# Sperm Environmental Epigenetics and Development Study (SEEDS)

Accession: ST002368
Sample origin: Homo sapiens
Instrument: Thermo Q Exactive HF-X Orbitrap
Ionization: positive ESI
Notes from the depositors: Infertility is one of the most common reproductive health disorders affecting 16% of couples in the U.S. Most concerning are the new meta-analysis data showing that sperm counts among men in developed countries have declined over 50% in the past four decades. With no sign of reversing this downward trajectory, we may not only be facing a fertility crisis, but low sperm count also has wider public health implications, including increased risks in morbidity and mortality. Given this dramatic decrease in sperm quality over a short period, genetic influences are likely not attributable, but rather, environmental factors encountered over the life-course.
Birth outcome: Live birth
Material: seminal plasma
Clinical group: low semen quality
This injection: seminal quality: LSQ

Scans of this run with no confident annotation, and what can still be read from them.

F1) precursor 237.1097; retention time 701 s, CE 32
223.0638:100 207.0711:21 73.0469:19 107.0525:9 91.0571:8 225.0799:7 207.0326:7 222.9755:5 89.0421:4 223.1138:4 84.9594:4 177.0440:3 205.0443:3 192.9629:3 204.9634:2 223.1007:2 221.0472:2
Likely siloxane background ion. (p = 0.95) The spectrum may be mixed.

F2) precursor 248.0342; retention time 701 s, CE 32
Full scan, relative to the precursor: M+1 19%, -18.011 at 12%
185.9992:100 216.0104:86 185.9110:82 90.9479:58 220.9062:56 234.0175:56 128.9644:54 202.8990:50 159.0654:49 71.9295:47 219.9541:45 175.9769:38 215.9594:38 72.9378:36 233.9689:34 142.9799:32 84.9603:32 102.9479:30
Likely inorganic or metal-containing ion. (p = 0.80)

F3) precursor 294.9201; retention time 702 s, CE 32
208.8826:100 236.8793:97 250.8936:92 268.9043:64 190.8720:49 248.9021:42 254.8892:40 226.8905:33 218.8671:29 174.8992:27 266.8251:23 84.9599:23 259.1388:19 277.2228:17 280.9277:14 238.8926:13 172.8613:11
Likely inorganic or metal-containing ion. (p = 0.80) The spectrum may be mixed.

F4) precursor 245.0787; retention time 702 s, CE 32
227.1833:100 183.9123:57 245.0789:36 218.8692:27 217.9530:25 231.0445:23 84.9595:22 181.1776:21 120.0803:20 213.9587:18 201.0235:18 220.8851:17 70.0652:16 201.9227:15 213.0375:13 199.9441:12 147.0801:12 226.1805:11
Fragments with one fitting formula: 70.0652 C4H8N+. Often a marker: 70.0652 (proline immonium); isomers are possible. The spectrum may be mixed.

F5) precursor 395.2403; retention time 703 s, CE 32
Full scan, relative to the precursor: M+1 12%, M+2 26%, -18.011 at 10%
395.2430:100[C20H36NaO6+ (precursor)] 239.1275:7[C13H19O4+] 381.2068:2 209.1203:2 160.9343:1
Ion formula probably C20H36NaO6+. A better scan would help confirm this. (p = 0.80)

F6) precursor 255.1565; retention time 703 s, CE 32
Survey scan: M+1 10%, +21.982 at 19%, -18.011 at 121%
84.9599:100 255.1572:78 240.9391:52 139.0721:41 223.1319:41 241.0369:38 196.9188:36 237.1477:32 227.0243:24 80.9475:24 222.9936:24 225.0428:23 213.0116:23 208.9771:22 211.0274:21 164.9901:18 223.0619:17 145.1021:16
Unknown.

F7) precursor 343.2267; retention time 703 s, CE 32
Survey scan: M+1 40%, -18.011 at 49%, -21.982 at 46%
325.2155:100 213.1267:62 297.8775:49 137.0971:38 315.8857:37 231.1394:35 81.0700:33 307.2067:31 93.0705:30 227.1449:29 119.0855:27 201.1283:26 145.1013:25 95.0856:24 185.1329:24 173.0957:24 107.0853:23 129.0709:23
Neutral losses: H2O to 325.2155, 2 H2O to 307.2067. Fragments with one fitting formula: 145.1013 C11H13+, 119.0855 C9H11+, 107.0853 C8H11+, 95.0856 C7H11+, 93.0705 C7H9+, 81.0700 C6H9+.

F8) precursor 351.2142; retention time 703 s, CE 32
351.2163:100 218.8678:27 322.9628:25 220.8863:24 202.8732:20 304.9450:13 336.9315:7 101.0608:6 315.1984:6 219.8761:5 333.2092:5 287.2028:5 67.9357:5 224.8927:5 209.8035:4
Ion formula probably C18H32NaO5+. A better scan would help confirm this. Much of the strong signal is not assigned to this ion. The spectrum may be mixed.

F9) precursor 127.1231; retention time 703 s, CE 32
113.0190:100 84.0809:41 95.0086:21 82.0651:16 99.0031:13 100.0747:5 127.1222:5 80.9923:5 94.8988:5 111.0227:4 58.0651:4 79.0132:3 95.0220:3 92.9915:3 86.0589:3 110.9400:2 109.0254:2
Fragments with one fitting formula: 84.0809 C5H10N+, 82.0651 C5H8N+. Often a marker: 84.0809 (lysine or pipecolate immonium); isomers are possible. The spectrum may be mixed.

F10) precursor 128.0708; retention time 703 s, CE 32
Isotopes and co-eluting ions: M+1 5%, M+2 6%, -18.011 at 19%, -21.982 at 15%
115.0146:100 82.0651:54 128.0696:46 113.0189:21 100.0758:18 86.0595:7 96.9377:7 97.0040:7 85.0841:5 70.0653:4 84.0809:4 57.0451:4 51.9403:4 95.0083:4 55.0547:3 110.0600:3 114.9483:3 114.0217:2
The ion is C6H10NO2+.

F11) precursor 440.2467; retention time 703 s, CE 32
301.2189:100[C17H33O2S+] 275.2020:73 440.2492:73[C23H38NO5S+ (precursor)] 148.0434:66[C5H10NO2S+] 297.8135:43 228.0957:42
Ion formula probably C23H38NO5S+. (p = 0.50)

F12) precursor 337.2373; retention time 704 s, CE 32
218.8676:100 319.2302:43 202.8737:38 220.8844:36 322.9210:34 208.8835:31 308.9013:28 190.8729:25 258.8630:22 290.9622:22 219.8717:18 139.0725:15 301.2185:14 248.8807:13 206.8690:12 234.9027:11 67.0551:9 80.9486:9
C20H33O4+; most likely C20H32O4 as [M+H]+. No structure assigned. Much of the strong signal is not assigned to this ion. The spectrum may be mixed.

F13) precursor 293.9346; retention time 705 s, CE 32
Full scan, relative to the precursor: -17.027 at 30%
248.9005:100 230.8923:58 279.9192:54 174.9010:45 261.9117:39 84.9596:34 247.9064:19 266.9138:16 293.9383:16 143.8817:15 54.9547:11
Likely inorganic or metal-containing ion. (p = 0.80)

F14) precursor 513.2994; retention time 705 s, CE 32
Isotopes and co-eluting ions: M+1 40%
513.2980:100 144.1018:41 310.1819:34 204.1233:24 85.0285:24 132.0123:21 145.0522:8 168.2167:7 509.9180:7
Fragments with one fitting formula: 144.1018 C7H14NO2+, 85.0285 C4H5O2+.

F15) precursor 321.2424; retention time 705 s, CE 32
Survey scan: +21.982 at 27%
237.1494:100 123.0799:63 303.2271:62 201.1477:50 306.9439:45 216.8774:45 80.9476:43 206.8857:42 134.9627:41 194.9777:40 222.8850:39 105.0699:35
The ion is C20H33O3+.

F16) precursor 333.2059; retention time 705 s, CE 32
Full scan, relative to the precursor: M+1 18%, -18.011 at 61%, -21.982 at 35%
315.1949:100[C20H27O3+] 297.1867:40 218.8699:27 159.0812:22[C11H11O+] 220.8853:16 279.1738:15[C20H23O+] 217.1228:12[C14H17O2+] 201.1298:11 157.1026:11 287.2007:10[C19H27O2+] 131.0865:10[C10H11+] 187.1138:9 133.0648:8[C9H9O+] 84.9592:8
The ion is C20H29O4+. A better scan would help confirm this. (p = 0.95)

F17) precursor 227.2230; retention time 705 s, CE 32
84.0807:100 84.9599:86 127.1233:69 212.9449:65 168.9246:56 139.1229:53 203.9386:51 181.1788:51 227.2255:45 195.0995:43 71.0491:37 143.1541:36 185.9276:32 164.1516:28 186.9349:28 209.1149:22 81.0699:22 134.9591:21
Ion formula probably C12H27N4+. The call may need more than this one scan. The spectrum may be mixed.

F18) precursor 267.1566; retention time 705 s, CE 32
235.1307:100[C12H20NaO3+] 169.0824:29 249.1479:25 84.9599:12 253.0762:9 253.1319:8 104.9484:7
Ion formula probably C13H24NaO4+. A better scan would help confirm this. (p = 0.71) The spectrum may be mixed.

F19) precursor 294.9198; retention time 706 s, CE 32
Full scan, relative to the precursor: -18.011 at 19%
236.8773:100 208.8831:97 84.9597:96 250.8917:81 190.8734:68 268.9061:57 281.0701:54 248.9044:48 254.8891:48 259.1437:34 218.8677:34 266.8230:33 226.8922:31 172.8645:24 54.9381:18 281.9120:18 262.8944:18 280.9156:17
Likely inorganic or metal-containing ion. (p = 0.80)

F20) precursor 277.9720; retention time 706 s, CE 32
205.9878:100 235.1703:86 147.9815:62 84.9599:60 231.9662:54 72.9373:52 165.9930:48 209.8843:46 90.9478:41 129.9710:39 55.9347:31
Likely inorganic or metal-containing ion. (p = 0.80)

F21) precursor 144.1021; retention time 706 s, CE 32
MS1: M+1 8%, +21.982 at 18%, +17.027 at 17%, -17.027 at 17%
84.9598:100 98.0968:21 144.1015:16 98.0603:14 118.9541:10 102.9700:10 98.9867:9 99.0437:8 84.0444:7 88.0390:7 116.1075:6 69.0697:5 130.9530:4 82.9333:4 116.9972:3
The ion is C7H14NO2+. Much of the strong signal is not assigned to this ion.

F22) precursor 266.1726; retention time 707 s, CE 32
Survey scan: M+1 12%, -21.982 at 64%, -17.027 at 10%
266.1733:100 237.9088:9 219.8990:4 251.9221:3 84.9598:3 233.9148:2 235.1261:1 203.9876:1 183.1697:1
The ion is C13H25NNaO3+. This ion alone may not settle the call.

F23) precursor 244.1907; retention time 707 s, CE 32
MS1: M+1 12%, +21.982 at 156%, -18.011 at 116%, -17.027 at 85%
226.1801:100[C13H24NO2+] 180.1749:22[C12H22N+] 200.0141:11 181.9164:11 185.9109:10 163.1494:9 81.0695:8[C6H9+] 208.1723:8 83.0856:7[C6H11+] 230.0760:7 84.9604:6 197.9488:6 203.8817:5 218.8691:5 220.8848:5 95.0858:5[C7H11+] 107.0859:5[C8H11+] 83.9299:4
Likely N-Undecanoylglycine, CCCCCCCCCCC(=O)NCC(=O)O or a close isomer (C13H25NO3, [M+H]+). (p = 0.82).
Possible structures for C13H25NO3 [M+H]+ (probability): N-Undecanoylglycine, CCCCCCCCCCC(=O)NCC(=O)O 0.82 | other 0.18

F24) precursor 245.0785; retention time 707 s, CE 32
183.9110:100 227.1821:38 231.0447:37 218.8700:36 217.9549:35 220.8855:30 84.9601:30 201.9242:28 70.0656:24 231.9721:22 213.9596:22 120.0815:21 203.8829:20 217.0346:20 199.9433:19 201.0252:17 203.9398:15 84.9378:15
Fragments with one fitting formula: 70.0656 C4H8N+. Often a marker: 70.0656 (proline immonium); isomers are possible. The spectrum may be mixed.

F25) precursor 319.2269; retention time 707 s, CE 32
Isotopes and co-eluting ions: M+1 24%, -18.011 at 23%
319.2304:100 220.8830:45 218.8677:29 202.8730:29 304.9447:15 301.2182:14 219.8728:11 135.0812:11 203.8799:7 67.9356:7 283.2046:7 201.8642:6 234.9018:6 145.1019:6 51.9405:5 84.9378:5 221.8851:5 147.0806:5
Not annotated.
